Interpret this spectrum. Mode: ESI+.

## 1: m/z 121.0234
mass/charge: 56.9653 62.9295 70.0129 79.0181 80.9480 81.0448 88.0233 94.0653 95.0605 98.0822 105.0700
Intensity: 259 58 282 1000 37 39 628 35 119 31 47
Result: No formula scored well. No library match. Observed at 8.4 min.

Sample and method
Acquired on: Q Exactive
This injection: run type: blank
Study: Mono-Colonized GF Reporter Mice
Accession: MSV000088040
